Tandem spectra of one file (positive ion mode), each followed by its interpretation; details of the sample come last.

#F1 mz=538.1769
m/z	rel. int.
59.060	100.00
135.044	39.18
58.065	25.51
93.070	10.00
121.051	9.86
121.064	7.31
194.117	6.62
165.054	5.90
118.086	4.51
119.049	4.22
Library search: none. No formula scored well. By mass alone: 93.070 C7H9+, 59.060 C2H7N2+, 58.065 C3H8N+. It comes off at 4.4 min.

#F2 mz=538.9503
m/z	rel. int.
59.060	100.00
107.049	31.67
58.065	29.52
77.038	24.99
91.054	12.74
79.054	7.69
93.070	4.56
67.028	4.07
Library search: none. No formula scored well. By mass alone: 107.049 C7H7O+, 91.054 C7H7+, 79.054 C6H7+, 77.038 C6H5+, 59.060 C2H7N2+, 58.065 C3H8N+. It comes off at 4.4 min.

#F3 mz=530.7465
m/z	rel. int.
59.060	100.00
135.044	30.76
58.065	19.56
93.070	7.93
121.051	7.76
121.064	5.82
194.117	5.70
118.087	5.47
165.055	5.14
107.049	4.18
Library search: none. No formula scored well. By mass alone: 118.087 C5H12NO2+, 93.070 C7H9+, 59.060 C2H7N2+, 58.065 C3H8N+. It comes off at 4.5 min.

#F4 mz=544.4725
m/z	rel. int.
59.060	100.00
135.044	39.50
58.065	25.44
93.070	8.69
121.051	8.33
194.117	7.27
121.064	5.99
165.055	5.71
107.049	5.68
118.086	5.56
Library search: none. No formula scored well. By mass alone: 118.086 C5H12NO2+, 107.049 C7H7O+, 93.070 C7H9+, 59.060 C2H7N2+, 58.065 C3H8N+. It comes off at 4.4 min.

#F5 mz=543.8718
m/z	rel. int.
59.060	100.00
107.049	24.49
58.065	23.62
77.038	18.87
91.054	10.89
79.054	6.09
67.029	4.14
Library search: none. No formula scored well. By mass alone: 107.049 C7H7O+, 91.054 C7H7+, 79.054 C6H7+, 77.038 C6H5+, 59.060 C2H7N2+, 58.065 C3H8N+. It comes off at 4.5 min.

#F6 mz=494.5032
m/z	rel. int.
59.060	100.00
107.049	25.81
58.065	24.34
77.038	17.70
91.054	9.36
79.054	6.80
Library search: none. Candidate ion formulas, none certain: C31H64N3O+ 0.27. By mass alone: 107.049 C7H7O+, 91.054 C7H7+, 79.054 C6H7+, 77.038 C6H5+, 59.060 C2H7N2+, 58.065 C3H8N+. It comes off at 4.5 min.

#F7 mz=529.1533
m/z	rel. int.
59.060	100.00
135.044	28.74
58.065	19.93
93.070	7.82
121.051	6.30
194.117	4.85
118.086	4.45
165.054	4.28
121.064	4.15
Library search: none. Candidate ion formulas, none certain: C28H25N4O5S+ 0.12. By mass alone: 93.070 C7H9+, 59.060 C2H7N2+, 58.065 C3H8N+. It comes off at 4.5 min.

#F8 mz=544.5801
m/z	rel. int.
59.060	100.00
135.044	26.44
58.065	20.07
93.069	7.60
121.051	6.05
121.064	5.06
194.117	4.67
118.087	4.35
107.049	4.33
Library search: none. No formula scored well. By mass alone: 93.069 C7H9+, 59.060 C2H7N2+, 58.065 C3H8N+. It comes off at 4.5 min.

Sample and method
Source given for the study: Water
Preparation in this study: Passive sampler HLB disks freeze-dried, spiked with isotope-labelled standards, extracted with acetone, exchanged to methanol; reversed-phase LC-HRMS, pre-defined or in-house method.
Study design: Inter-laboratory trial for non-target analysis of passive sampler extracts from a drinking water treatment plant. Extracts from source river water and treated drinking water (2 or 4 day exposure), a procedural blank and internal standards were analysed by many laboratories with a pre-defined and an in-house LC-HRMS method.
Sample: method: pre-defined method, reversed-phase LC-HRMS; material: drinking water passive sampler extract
